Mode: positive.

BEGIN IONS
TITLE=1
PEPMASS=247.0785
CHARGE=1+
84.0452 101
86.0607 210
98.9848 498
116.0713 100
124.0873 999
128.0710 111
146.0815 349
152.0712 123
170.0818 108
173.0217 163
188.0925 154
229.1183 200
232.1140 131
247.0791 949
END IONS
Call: No confident match or formula. Observed at 0.6 min.

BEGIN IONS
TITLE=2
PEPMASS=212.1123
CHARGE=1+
85.0291 999 C4H5O2+
91.0396 369 C3H7O3+
97.0289 246 C5H5O2+
99.0446 77 C5H7O2+
127.0392 502 C6H7O3+
145.0497 586 C6H9O4+
152.0706 48
153.1028 50
163.0603 375 C6H11O5+
194.1174 45
END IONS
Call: Tentatively Methyl beta-galactoside, COC1OC(CO)C(O)C(O)C1O or a related isomer (C7H14O6, [M+NH4]+). Class: Organooxygen compounds. Confidence 0.51. Observed at 0.6 min.
Structure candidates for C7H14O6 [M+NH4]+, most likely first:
  51% Methyl beta-galactoside, COC1OC(CO)C(O)C(O)C1O
  11% 1-(5-hydroxy-4-methoxy-1,3-dioxan-2-yl)ethane-1,2-diol, COC1OC(C(O)CO)OCC1O
  38% other

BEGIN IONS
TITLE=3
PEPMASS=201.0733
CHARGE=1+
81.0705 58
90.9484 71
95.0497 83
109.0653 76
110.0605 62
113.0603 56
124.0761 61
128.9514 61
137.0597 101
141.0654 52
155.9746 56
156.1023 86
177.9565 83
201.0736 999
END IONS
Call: Likely inorganic or metal-containing ion. A better scan would help confirm this. Confidence 0.78. Observed at 0.8 min.

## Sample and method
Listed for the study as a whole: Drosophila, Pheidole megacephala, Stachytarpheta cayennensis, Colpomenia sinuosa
Instrument: Q Exactive
Sample: latitude and longitude as deposited: 21.64 N, 158.06 W; method: C18 reverse phase, positive mode, Q Exactive; extract: methanol (100%); material: seawater dissolved organic matter
Dataset: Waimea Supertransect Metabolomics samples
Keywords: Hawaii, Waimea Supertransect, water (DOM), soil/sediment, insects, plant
